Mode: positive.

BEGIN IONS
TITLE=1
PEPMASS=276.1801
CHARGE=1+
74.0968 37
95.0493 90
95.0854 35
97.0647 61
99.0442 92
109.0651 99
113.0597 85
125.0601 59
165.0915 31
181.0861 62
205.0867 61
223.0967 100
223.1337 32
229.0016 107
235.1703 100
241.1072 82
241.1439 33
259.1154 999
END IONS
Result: Best ion formula, uncertain: C13H26NO5+. Another ion of the same compound would help confirm this. Some main peaks are unassigned, so the spectrum may be mixed. tR 0.8 min.

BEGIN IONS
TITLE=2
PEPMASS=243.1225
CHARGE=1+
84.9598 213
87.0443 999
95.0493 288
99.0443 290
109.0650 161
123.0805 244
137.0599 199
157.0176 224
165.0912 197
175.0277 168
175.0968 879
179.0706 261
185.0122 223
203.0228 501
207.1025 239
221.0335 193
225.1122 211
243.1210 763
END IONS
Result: Best ion formula, uncertain: C12H19O5+. A better scan would help confirm this. Confidence 0.87. tR 0.9 min.
Annotated peaks: 87.0443 = C4H7O2+ | 95.0493 = C6H7O+ | 99.0443 = C5H7O2+ | 109.0650 = C7H9O+ | 137.0599 = C8H9O2+ | 165.0912 = C10H13O2+ (loss of C2H6O3) | 175.0968 = C8H15O4+ (loss of C4H4O) | 179.0706 = C10H11O3+ (loss of C2H8O2) | 207.1025 = C12H15O3+ (loss of 2 H2O) | 225.1122 = C12H17O4+ (loss of H2O) | 243.1210 = C12H19O5+ precursor

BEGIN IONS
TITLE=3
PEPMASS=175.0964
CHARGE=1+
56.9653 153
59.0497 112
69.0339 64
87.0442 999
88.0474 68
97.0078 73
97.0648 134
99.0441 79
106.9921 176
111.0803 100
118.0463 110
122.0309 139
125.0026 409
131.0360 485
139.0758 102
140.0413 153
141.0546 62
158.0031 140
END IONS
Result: Ion C8H15O4+, likely [M+H]+ of C8H14O4; structure open. Some main peaks are unassigned, so the spectrum may be mixed. tR 0.9 min.

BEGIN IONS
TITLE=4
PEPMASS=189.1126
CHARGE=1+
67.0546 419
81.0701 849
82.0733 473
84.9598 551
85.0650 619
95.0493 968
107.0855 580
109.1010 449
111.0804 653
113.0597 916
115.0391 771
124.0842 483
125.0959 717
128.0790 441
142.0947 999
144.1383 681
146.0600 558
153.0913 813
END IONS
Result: Ion C9H17O4+, likely [M+H]+ of C9H16O4; structure open. Confidence 0.85. tR 0.8 min.
Annotated peaks: 67.0546 = C5H7+ | 81.0701 = C6H9+ | 85.0650 = C5H9O+ | 95.0493 = C6H7O+ (loss of C3H10O3) | 107.0855 = C8H11+ (loss of CH6O4) | 109.1010 = C8H13+ (loss of CH4O4) | 111.0804 = C7H11O+ (loss of C2H6O3) | 113.0597 = C6H9O2+ (loss of C3H8O2) | 115.0391 = C5H7O3+ (loss of C4H10O) | 153.0913 = C9H13O2+ (loss of 2 H2O)

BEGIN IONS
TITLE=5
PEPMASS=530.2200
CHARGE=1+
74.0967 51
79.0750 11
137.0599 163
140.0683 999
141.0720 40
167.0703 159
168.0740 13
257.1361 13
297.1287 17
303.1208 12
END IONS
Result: Best ion formula, uncertain: C24H36NO12+. Another ion of the same compound would help confirm this. Some main peaks are unassigned, so the spectrum may be mixed. tR 0.9 min.

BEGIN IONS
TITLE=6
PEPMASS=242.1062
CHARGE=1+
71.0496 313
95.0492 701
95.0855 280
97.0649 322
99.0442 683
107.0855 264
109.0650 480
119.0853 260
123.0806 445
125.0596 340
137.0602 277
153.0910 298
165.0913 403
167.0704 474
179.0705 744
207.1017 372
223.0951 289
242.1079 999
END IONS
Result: Small ions: 119.0853 C9H11+, 107.0855 C8H11+, 95.0855 C7H11+, 71.0496 C4H7O+. tR 0.9 min.

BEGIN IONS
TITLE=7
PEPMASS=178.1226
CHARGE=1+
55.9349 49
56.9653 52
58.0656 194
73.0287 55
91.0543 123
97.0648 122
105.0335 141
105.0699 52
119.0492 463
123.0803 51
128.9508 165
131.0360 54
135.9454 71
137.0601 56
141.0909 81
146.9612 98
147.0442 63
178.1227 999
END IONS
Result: Ion C11H16NO+, likely [M]+ of C11H16NO; structure open. Confidence 0.73. tR 0.9 min.
Annotated peaks: 58.0656 = C3H8N+ | 91.0543 = C7H7+ (loss of C4H9NO) | 97.0648 = C6H9O+ (loss of C5H7N) | 105.0335 = C7H5O+ (loss of C4H11N) | 105.0699 = C8H9+ (loss of C3H7NO) | 119.0492 = C8H7O+ (loss of C3H9N) | 178.1227 = C11H16NO+ precursor
Candidates for C11H16NO [M]+, with the chance of each: trimethyl(phenacyl)azanium, C[N+](C)(C)CC(=O)c1ccccc1 0.25 | none of these 0.75

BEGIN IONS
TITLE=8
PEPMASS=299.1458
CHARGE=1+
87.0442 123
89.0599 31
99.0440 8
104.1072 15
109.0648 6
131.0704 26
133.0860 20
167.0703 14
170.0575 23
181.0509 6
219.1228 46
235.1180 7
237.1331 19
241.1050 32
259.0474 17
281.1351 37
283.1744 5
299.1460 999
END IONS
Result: Best ion formula, uncertain: C13H24NaO6+. A better scan would help confirm this. Confidence 0.72. tR 0.9 min.
Annotated peaks: 87.0442 = C4H7O2+ | 89.0599 = C4H9O2+ | 99.0440 = C5H7O2+ | 109.0648 = C7H9O+ | 131.0704 = C6H11O3+ | 133.0860 = C6H13O3+ | 219.1228 = C10H19O5+ (loss of C3H5NaO) | 235.1180 = C10H19O6+ (loss of C3H5Na) | 237.1331 = C10H21O6+ (loss of C3H3Na) | 241.1050 = C10H18NaO5+ (loss of C3H6O) | 281.1351 = C13H22NaO5+ (loss of H2O) | 299.1460 = C13H24NaO6+ precursor

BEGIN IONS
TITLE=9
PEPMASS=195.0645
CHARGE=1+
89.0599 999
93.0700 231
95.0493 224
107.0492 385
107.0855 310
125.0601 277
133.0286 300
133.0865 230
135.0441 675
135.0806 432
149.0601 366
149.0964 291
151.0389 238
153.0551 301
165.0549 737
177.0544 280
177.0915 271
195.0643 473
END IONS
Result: Composition C10H11O4+; not identified further. Confidence 0.98. tR 1.0 min.
Annotated peaks: 93.0700 = C7H9+ | 95.0493 = C6H7O+ | 107.0492 = C7H7O+ (loss of C3H4O3) | 107.0855 = C8H11+ (loss of C2O4) | 125.0601 = C7H9O2+ (loss of C3H2O2) | 133.0286 = C8H5O2+ (loss of C2H6O2) | 135.0441 = C8H7O2+ (loss of C2H4O2) | 149.0601 = C9H9O2+ (loss of CH2O2) | 151.0389 = C8H7O3+ (loss of C2H4O) | 153.0551 = C8H9O3+ (loss of C2H2O) | 165.0549 = C9H9O3+ (loss of CH2O) | 177.0544 = C10H9O3+ (loss of H2O) | 195.0643 = C10H11O4+ precursor

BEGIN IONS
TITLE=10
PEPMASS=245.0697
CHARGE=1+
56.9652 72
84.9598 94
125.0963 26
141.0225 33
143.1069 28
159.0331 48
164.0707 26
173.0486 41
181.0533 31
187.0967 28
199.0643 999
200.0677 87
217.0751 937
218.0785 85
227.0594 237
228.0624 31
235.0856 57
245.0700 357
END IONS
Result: Likely metal adduct ion. Confidence 0.85. tR 1.0 min.

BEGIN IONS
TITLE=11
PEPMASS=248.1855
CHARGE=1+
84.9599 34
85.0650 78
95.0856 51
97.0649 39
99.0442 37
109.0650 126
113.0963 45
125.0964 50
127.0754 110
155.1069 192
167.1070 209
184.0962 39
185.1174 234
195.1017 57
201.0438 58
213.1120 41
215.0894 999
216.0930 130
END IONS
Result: Ion C12H26NO4+, likely [M+NH4]+ of C12H22O4; structure open. tR 0.8 min.

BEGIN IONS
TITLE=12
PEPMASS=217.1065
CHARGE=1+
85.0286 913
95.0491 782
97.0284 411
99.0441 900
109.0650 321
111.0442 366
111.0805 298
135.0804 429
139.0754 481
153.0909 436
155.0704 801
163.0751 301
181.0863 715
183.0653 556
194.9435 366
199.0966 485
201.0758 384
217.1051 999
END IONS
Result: Ranked ion formulas (unconfirmed): C10H17O5+, score 0.85. Assuming C10H17O5+: fragments: 201.0758 C9H13O5+, 199.0966 C10H15O4+, 183.0653 C9H11O4+, 181.0863 C10H13O3+, 163.0751 C10H11O2+, 155.0704 C8H11O3+, 153.0909 C9H13O2+, 139.0754 C8H11O2+, 135.0804 C9H11O+, 111.0805 C7H11O+, 111.0442 C6H7O2+, 109.0650 C7H9O+, 99.0441 C5H7O2+, 97.0284 C5H5O2+, 95.0491 C6H7O+, 85.0286 C4H5O2+. Mass differences fit H2O to 199.0966, 2 H2O to 181.0863, 3 H2O to 163.0751, CH2O2 + H2O to 153.0909. tR 0.8 min.

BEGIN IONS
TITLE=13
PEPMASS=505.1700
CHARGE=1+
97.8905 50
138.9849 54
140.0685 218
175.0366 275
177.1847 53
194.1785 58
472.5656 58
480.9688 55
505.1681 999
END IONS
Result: Best ion formula, uncertain: C23H30NaO11+. A better scan would help confirm this. tR 0.9 min.

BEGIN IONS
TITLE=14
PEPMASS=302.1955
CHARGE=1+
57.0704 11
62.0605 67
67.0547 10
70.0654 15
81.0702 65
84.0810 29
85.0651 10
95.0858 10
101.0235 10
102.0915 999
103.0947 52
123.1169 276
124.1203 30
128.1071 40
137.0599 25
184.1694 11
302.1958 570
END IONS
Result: [M+H]+ of C15H27NO5; best candidate, uncertain: CC1(C)CC(OC(=O)CCC(=O)O)CC(C)(C)N1CCO. Confidence 0.66. tR 0.9 min.
Annotated peaks: 62.0605 = C2H8NO+ | 81.0702 = C6H9+ | 102.0915 = C5H12NO+ | 123.1169 = C9H15+ | 302.1958 = C15H28NO5+ precursor
Candidates for C15H27NO5 [M+H]+, with the chance of each: CC1(C)CC(OC(=O)CCC(=O)O)CC(C)(C)N1CCO 0.66 | CC1(C)CC(O)CC(C)(C)N1CCOC(=O)CCC(=O)O 0.05 | CCON1C(C)(C)CC(OC(=O)CCC(=O)O)CC1(C)C 0.04 | CC(O)N1C(C)(C)CC(OC(=O)CCC(=O)O)CC1(C)C 0.03 | none of these 0.22

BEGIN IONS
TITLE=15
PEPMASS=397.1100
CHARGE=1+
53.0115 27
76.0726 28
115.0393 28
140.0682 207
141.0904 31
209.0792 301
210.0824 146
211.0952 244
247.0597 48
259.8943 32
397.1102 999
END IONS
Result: Best ion formula, uncertain: C16H22NaO10+. A better scan would help confirm this. Confidence 0.76. tR 0.9 min.
Annotated peaks: 115.0393 = C5H7O3+ | 141.0904 = C8H13O2+ | 209.0792 = C9H14NaO4+ | 247.0597 = C13H11O5+ | 397.1102 = C16H22NaO10+ precursor

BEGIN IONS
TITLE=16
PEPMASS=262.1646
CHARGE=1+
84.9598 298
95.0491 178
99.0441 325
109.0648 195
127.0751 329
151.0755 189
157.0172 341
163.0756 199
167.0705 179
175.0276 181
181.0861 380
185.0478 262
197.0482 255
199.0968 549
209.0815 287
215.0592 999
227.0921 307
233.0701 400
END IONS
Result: Ion C12H24NO5+, likely [M+H]+ of C12H23NO5; structure open. Class: Carboxylic acids and derivatives. A better scan would help confirm this. Confidence 0.91. tR 0.8 min.
Annotated peaks: 95.0491 = C6H7O+ | 99.0441 = C5H7O2+ | 109.0648 = C7H9O+ | 127.0751 = C7H11O2+ | 151.0755 = C9H11O2+ | 163.0756 = C10H11O2+ (loss of C2H13NO3) | 167.0705 = C9H11O3+ (loss of C3H13NO2) | 181.0861 = C10H13O3+ (loss of C2H11NO2) | 199.0968 = C10H15O4+ (loss of C2H9NO)

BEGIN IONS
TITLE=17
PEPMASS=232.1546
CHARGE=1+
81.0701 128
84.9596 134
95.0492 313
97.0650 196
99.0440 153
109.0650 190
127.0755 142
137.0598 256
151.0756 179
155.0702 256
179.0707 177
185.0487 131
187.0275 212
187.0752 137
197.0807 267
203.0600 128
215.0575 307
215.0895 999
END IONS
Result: Ion C11H22NO4+, likely [M+NH4]+ of C11H18O4; structure open. Some main peaks are unassigned, so the spectrum may be mixed. tR 0.8 min.

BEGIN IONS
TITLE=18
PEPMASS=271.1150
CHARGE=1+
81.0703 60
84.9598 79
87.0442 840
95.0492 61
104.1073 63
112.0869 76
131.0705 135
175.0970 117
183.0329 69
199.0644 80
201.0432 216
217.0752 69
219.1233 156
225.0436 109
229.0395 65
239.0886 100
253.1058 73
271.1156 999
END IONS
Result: Best ion formula, uncertain: C11H20NaO6+. Confidence 0.53. tR 0.9 min.
Annotated peaks: 81.0703 = C6H9+ | 87.0442 = C4H7O2+ | 95.0492 = C6H7O+ | 131.0705 = C6H11O3+ | 175.0970 = C8H15O4+ (loss of C3H5NaO2) | 219.1233 = C10H19O5+ (loss of CHNaO) | 239.0886 = C10H16NaO5+ (loss of CH4O) | 253.1058 = C11H18NaO5+ (loss of H2O) | 271.1156 = C11H20NaO6+ precursor

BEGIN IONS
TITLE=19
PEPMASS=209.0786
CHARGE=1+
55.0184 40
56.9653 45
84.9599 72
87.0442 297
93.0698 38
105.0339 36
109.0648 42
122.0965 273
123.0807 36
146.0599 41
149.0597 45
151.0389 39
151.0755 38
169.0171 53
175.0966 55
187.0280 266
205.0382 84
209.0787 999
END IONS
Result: Composition C9H14NaO4+; not identified further. Another ion of the same compound would help confirm this. tR 0.8 min.

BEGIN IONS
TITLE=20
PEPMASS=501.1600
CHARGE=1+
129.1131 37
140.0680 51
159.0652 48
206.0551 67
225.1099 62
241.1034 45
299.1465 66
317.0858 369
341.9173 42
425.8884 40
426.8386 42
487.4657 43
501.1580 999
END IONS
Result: Ion C20H30NaO13+, likely [M+Na]+ of C20H30O13; structure open. A better scan would help confirm this. Confidence 0.88. tR 0.8 min.
Annotated peaks: 159.0652 = C7H11O4+ | 206.0551 = C9H11NaO4+• | 225.1099 = C10H18NaO4+ | 241.1034 = C10H18NaO5+ | 299.1465 = C13H24NaO6+ | 501.1580 = C20H30NaO13+ precursor

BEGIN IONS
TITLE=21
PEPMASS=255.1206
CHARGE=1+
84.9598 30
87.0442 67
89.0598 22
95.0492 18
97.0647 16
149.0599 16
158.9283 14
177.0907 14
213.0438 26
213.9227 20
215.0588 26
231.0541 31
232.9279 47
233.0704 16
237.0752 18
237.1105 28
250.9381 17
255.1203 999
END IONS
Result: Mass differences fit H2O to 237.1105. Small ions: 89.0598 C4H9O2+, 87.0442 C4H7O2+. tR 0.9 min.

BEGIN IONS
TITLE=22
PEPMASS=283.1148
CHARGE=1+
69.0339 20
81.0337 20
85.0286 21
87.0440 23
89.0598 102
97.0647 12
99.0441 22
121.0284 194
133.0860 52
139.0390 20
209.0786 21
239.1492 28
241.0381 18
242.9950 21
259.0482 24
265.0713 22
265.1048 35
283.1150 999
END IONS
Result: Ion C12H20NaO6+, likely [M+Na]+ of C12H20O6; structure open. Confidence 0.76. tR 0.9 min.
Annotated peaks: 69.0339 = C4H5O+ | 81.0337 = C5H5O+ | 85.0286 = C4H5O2+ | 87.0440 = C4H7O2+ | 89.0598 = C4H9O2+ | 97.0647 = C6H9O+ | 99.0441 = C5H7O2+ | 121.0284 = C7H5O2+ | 133.0860 = C6H13O3+ | 139.0390 = C7H7O3+ | 209.0786 = C9H14NaO4+ (loss of C3H6O2) | 265.1048 = C12H18NaO5+ (loss of H2O) | 283.1150 = C12H20NaO6+ precursor

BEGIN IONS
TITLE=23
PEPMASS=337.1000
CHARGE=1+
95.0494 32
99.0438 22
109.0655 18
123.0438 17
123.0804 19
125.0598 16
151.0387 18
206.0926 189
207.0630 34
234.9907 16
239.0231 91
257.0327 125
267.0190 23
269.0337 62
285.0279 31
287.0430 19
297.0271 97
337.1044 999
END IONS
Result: Small ions: 109.0655 C7H9O+. tR 0.9 min.

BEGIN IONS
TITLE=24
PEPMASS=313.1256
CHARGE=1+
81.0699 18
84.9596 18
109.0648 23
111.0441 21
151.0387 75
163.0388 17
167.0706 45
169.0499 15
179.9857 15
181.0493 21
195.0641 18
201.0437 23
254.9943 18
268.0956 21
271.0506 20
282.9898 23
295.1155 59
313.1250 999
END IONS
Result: Best ion formula, uncertain: C13H22NaO7+. Confidence 0.87. tR 0.9 min.
Annotated peaks: 81.0699 = C6H9+ | 109.0648 = C7H9O+ | 111.0441 = C6H7O2+ | 151.0387 = C8H7O3+ | 163.0388 = C9H7O3+ | 167.0706 = C9H11O3+ | 169.0499 = C8H9O4+ | 295.1155 = C13H20NaO6+ (loss of H2O) | 313.1250 = C13H22NaO7+ precursor

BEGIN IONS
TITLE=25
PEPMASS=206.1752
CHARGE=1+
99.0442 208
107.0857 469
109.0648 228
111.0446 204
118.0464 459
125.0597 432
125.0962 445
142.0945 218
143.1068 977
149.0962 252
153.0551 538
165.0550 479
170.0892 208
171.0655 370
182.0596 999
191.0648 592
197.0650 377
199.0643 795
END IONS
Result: Ion C10H24NO3+, likely [M+NH4]+ of C10H20O3; structure open. Some main peaks are unassigned, so the spectrum may be mixed. tR 1.0 min.

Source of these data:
Organism: Homo sapiens
Acquired on: Q Exactive
Time: day 0
Extract: ethanol-water (9:1)
Method: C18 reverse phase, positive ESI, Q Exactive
Material: arm skin swab
Accession: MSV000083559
